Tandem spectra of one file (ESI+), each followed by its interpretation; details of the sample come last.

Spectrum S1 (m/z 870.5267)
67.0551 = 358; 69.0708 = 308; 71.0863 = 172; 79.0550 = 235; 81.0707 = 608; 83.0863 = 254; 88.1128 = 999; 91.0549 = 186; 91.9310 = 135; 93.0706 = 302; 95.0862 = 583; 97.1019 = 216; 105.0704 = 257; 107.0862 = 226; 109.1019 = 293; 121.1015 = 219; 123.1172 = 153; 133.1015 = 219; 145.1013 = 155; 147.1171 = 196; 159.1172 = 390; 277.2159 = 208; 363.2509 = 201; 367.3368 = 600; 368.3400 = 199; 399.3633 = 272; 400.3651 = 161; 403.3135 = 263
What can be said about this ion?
Small ions: 109.1019 C8H13+, 107.0862 C8H11+, 105.0704 C8H9+, 97.1019 C7H13+, 95.0862 C7H11+, 93.0706 C7H9+, 91.0549 C7H7+, 88.1128 C5H14N+, 83.0863 C6H11+, 81.0707 C6H9+, 79.0550 C6H7+, 71.0863 C5H11+, 69.0708 C5H9+, 67.0551 C5H7+. Often a marker: 91.0549 (benzyl or tropylium); isomers are possible. Eluted at 15.7 min.

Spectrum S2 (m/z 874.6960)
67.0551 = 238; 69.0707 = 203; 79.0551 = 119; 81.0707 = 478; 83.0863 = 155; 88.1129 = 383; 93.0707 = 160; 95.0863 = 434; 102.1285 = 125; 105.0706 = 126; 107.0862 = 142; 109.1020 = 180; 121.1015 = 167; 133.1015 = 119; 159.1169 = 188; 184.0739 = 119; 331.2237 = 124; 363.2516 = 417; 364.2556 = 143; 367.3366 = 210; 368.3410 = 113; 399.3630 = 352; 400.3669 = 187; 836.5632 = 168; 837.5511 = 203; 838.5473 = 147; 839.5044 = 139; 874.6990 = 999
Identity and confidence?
Best ion formula, uncertain: C55H94NaO6+. Eluted at 15.6 min.

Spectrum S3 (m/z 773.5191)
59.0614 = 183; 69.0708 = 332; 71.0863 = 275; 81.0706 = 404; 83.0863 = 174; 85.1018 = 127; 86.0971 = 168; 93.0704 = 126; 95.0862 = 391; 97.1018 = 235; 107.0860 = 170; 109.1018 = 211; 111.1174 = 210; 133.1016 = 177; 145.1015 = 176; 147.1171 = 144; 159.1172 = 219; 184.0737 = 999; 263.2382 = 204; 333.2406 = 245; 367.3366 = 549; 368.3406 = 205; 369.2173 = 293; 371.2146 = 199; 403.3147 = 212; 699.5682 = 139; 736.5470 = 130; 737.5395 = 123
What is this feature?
Small ions: 111.1174 C8H15+, 109.1018 C8H13+, 107.0860 C8H11+, 97.1018 C7H13+, 95.0862 C7H11+, 93.0704 C7H9+, 86.0971 C5H12N+, 85.1018 C6H13+, 83.0863 C6H11+, 81.0706 C6H9+, 71.0863 C5H11+, 69.0708 C5H9+, 59.0614 C2H7N2+. Eluted at 15.6 min.

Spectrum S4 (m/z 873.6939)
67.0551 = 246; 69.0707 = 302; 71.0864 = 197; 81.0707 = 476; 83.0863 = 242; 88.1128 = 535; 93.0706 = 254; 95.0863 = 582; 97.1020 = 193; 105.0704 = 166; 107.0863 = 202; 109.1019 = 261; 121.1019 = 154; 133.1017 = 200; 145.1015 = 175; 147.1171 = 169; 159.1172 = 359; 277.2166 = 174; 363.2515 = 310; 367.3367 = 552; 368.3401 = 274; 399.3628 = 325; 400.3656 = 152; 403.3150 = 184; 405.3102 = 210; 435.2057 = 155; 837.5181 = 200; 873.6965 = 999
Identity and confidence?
Best ion formula, uncertain: C55H94NaO6+. Eluted at 15.7 min.
Assigned peaks: 67.0551 C5H7+; 69.0707 C5H9+; 71.0864 C5H11+; 81.0707 C6H9+; 83.0863 C6H11+; 93.0706 C7H9+; 95.0863 C7H11+; 97.1020 C7H13+; 105.0704 C8H9+; 107.0863 C8H11+; 109.1019 C8H13+; 121.1019 C9H13+; 133.1017 C10H13+; 145.1015 C11H13+; 147.1171 C11H15+; 159.1172 C12H15+; 363.2515 C20H36NaO4+; 873.6965 C55H94NaO6+ precursor

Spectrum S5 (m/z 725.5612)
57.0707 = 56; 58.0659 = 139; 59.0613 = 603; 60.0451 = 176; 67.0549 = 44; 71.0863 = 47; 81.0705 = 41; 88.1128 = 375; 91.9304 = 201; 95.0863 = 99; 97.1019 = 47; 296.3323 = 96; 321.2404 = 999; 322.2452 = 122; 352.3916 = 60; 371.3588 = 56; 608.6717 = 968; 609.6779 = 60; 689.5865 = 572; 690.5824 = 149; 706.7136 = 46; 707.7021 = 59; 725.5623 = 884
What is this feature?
Precursor loses HCl to 689.5865. Small ions: 95.0863 C7H11+, 88.1128 C5H14N+, 60.0451 C2H6NO+, 59.0613 C2H7N2+, 58.0659 C3H8N+, 57.0707 C4H9+. Eluted at 15.6 min.

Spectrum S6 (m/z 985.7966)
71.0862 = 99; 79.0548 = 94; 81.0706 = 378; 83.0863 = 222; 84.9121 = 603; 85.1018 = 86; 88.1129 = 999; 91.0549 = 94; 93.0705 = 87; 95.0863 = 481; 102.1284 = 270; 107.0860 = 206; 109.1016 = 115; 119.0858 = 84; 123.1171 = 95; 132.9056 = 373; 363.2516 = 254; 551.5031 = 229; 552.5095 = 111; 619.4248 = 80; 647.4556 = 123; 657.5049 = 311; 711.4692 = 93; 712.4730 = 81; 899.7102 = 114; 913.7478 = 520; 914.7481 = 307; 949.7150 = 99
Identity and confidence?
Best ion formula, uncertain: C63H105N2O6+. Another ion of the same compound would help confirm this. Eluted at 15.6 min.
Assigned peaks: 71.0862 C5H11+; 79.0548 C6H7+; 81.0706 C6H9+; 83.0863 C6H11+; 85.1018 C6H13+; 88.1129 C5H14N+; 91.0549 C7H7+; 93.0705 C7H9+; 95.0863 C7H11+; 102.1284 C6H16N+; 107.0860 C8H11+; 109.1016 C8H13+; 119.0858 C9H11+; 123.1171 C9H15+; 363.2516 C17H35N2O6+; 551.5031 C35H67O4+; 657.5049 C43H65N2O3+; 899.7102 C59H95O6+ (loss of C4H10N2); 913.7478 C59H97N2O5+ (loss of C4H8O); 914.7481 C63H96NO3+ (loss of H9NO3)

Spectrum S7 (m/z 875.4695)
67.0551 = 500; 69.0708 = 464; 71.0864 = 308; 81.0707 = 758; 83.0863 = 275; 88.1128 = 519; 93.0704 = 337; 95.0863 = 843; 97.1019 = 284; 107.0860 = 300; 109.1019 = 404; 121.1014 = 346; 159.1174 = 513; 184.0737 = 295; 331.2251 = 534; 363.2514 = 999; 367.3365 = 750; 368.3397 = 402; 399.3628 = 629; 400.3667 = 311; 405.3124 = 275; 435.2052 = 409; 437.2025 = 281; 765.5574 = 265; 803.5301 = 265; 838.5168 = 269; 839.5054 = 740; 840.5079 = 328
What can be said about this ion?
Small ions: 109.1019 C8H13+, 107.0860 C8H11+, 97.1019 C7H13+, 95.0863 C7H11+, 93.0704 C7H9+, 88.1128 C5H14N+, 83.0863 C6H11+, 81.0707 C6H9+, 71.0864 C5H11+, 69.0708 C5H9+, 67.0551 C5H7+. Eluted at 15.7 min.

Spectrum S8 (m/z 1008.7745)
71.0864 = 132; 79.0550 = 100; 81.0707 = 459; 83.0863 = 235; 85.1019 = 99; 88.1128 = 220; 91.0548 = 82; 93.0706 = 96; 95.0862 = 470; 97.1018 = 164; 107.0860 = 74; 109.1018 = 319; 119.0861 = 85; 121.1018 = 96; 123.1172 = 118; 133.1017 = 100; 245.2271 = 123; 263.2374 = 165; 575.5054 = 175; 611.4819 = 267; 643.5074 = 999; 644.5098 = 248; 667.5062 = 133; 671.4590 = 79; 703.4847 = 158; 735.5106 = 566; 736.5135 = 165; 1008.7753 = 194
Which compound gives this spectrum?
Small ions: 133.1017 C10H13+, 121.1018 C9H13+, 119.0861 C9H11+, 109.1018 C8H13+, 107.0860 C8H11+, 97.1018 C7H13+, 95.0862 C7H11+, 93.0706 C7H9+, 91.0548 C7H7+, 88.1128 C5H14N+, 85.1019 C6H13+, 83.0863 C6H11+, 81.0707 C6H9+, 79.0550 C6H7+, 71.0864 C5H11+. Eluted at 15.6 min.

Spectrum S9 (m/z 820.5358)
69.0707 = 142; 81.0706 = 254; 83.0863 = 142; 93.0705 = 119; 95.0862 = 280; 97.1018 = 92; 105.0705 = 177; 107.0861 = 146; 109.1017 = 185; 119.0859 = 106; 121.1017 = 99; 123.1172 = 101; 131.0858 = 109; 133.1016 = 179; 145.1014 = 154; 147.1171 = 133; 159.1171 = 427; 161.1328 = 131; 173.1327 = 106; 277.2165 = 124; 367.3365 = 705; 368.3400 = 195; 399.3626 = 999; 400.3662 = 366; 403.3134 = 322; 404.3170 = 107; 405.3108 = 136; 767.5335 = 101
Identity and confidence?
Small ions: 121.1017 C9H13+, 119.0859 C9H11+, 109.1017 C8H13+, 107.0861 C8H11+, 105.0705 C8H9+, 97.1018 C7H13+, 95.0862 C7H11+, 93.0705 C7H9+, 83.0863 C6H11+, 81.0706 C6H9+, 69.0707 C5H9+. Eluted at 15.6 min.

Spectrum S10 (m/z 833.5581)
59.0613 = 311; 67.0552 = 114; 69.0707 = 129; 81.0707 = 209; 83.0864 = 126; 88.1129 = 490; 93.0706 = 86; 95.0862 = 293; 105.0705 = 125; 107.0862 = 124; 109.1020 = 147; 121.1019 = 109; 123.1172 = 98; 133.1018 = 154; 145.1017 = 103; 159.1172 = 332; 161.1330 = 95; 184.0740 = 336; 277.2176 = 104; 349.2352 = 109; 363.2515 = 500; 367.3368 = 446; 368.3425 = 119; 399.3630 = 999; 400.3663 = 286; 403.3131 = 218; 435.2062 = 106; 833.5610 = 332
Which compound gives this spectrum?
Small ions: 145.1017 C11H13+, 133.1018 C10H13+, 121.1019 C9H13+, 109.1020 C8H13+, 107.0862 C8H11+, 105.0705 C8H9+, 95.0862 C7H11+, 93.0706 C7H9+, 88.1129 C5H14N+, 83.0864 C6H11+, 81.0707 C6H9+, 69.0707 C5H9+, 67.0552 C5H7+, 59.0613 C2H7N2+. Eluted at 15.6 min.

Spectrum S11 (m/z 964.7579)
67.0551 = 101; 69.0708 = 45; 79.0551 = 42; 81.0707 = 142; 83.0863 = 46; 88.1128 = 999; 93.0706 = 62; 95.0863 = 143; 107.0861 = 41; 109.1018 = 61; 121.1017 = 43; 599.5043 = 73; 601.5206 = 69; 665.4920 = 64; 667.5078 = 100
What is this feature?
Small ions: 109.1018 C8H13+, 95.0863 C7H11+, 93.0706 C7H9+, 88.1128 C5H14N+, 81.0707 C6H9+, 67.0551 C5H7+. Eluted at 15.6 min.

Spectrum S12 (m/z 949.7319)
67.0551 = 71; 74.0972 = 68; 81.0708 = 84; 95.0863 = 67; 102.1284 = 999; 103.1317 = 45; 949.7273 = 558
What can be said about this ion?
Best ion formula, uncertain: C61H98NaO6+. This scan alone may not settle the call. Some main peaks are unassigned, so the spectrum may be mixed. Eluted at 15.6 min.

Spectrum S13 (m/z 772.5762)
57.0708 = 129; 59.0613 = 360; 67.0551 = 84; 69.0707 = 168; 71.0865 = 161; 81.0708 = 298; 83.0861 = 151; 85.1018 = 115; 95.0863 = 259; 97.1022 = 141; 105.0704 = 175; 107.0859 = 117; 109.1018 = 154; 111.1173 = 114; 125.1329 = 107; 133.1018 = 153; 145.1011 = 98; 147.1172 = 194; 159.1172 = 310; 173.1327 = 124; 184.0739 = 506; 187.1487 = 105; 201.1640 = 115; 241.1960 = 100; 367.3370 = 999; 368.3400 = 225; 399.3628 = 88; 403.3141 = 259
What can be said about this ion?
Small ions: 133.1018 C10H13+, 125.1329 C9H17+, 111.1173 C8H15+, 109.1018 C8H13+, 107.0859 C8H11+, 105.0704 C8H9+, 97.1022 C7H13+, 95.0863 C7H11+, 85.1018 C6H13+, 83.0861 C6H11+, 81.0708 C6H9+, 71.0865 C5H11+, 69.0707 C5H9+, 67.0551 C5H7+, 59.0613 C2H7N2+, 57.0708 C4H9+. Eluted at 15.7 min.

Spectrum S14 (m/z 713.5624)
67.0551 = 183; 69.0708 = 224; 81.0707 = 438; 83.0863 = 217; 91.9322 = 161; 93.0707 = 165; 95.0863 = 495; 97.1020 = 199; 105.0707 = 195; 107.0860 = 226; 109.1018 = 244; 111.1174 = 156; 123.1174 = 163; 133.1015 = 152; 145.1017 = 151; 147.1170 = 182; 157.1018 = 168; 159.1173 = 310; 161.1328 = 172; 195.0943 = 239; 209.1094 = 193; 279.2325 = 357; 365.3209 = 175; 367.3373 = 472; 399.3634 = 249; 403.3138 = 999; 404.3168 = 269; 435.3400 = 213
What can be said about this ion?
Tentative formulas, best first: C40H78N2O6P+, score 0.08. Small ions: 157.1018 C12H13+, 123.1174 C9H15+, 111.1174 C8H15+, 109.1018 C8H13+, 107.0860 C8H11+, 105.0707 C8H9+, 97.1020 C7H13+, 95.0863 C7H11+, 93.0707 C7H9+, 83.0863 C6H11+, 81.0707 C6H9+, 69.0708 C5H9+, 67.0551 C5H7+. Eluted at 15.6 min.

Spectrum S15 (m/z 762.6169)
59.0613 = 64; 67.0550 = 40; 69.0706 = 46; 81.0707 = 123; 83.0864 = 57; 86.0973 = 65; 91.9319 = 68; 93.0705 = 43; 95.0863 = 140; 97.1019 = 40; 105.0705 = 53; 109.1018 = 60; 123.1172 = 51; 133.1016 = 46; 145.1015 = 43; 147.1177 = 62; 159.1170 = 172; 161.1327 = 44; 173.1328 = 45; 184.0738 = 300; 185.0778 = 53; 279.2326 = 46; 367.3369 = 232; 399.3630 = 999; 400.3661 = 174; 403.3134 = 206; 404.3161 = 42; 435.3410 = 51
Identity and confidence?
Small ions: 147.1177 C11H15+, 109.1018 C8H13+, 105.0705 C8H9+, 95.0863 C7H11+, 86.0973 C5H12N+, 83.0864 C6H11+, 81.0707 C6H9+, 59.0613 C2H7N2+. Eluted at 15.6 min.

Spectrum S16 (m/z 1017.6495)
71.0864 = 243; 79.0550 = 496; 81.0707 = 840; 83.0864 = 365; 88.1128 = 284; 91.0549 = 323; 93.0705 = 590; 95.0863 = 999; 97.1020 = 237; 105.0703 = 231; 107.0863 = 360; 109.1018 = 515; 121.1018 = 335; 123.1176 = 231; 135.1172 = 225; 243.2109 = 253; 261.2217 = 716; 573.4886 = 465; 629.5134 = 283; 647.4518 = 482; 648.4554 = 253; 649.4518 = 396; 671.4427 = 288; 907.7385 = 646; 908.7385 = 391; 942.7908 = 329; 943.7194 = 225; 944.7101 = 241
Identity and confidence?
Small ions: 123.1176 C9H15+, 121.1018 C9H13+, 109.1018 C8H13+, 107.0863 C8H11+, 105.0703 C8H9+, 97.1020 C7H13+, 95.0863 C7H11+, 93.0705 C7H9+, 91.0549 C7H7+, 88.1128 C5H14N+, 83.0864 C6H11+, 81.0707 C6H9+, 79.0550 C6H7+, 71.0864 C5H11+. Often a marker: 91.0549 (benzyl or tropylium); isomers are possible. Eluted at 15.6 min.

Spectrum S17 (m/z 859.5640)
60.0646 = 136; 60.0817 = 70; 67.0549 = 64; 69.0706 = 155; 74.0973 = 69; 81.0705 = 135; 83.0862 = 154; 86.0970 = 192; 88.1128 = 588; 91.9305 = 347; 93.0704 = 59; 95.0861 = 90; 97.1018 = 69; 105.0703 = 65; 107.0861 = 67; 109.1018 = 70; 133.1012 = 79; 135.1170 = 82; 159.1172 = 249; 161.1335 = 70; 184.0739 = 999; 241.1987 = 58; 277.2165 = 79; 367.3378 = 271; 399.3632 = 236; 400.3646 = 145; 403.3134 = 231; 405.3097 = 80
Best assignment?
Small ions: 161.1335 C12H17+, 109.1018 C8H13+, 107.0861 C8H11+, 105.0703 C8H9+, 97.1018 C7H13+, 95.0861 C7H11+, 93.0704 C7H9+, 88.1128 C5H14N+, 86.0970 C5H12N+, 83.0862 C6H11+, 81.0705 C6H9+, 74.0973 C4H12N+, 69.0706 C5H9+, 67.0549 C5H7+, 60.0817 C3H10N+. Eluted at 15.6 min.

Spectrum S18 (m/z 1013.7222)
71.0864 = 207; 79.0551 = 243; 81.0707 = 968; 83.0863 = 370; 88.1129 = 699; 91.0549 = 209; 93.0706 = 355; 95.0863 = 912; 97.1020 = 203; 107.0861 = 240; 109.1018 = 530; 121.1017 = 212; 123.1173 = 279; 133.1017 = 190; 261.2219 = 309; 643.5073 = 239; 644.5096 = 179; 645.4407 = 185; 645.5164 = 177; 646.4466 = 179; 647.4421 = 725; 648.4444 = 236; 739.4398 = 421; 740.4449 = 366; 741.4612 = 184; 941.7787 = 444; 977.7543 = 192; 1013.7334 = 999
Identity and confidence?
Precursor loses HCl to 977.7543. Small ions: 133.1017 C10H13+, 123.1173 C9H15+, 121.1017 C9H13+, 109.1018 C8H13+, 107.0861 C8H11+, 97.1020 C7H13+, 95.0863 C7H11+, 93.0706 C7H9+, 91.0549 C7H7+, 88.1129 C5H14N+, 83.0863 C6H11+, 81.0707 C6H9+, 79.0551 C6H7+, 71.0864 C5H11+. Often a marker: 91.0549 (benzyl or tropylium); isomers are possible. Eluted at 15.6 min.

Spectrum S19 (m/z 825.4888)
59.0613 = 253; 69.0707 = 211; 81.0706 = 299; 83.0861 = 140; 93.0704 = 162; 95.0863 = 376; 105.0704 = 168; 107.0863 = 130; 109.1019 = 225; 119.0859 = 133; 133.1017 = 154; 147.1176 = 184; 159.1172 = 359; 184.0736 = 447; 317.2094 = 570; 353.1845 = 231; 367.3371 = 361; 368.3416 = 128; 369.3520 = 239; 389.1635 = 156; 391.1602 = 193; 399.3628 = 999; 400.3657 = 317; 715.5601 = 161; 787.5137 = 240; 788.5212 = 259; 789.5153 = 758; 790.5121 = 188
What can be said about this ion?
Precursor loses HCl to 789.5153. Small ions: 147.1176 C11H15+, 133.1017 C10H13+, 109.1019 C8H13+, 107.0863 C8H11+, 105.0704 C8H9+, 95.0863 C7H11+, 93.0704 C7H9+, 83.0861 C6H11+, 81.0706 C6H9+, 69.0707 C5H9+, 59.0613 C2H7N2+. Eluted at 15.6 min.

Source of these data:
Species: Homo sapiens
Acquired on: Q-Exactive
Preparation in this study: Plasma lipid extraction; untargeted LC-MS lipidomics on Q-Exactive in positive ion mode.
Method: positive mode LC-MS, Q-Exactive
Material: plasma
Clinical group: normal control
Study: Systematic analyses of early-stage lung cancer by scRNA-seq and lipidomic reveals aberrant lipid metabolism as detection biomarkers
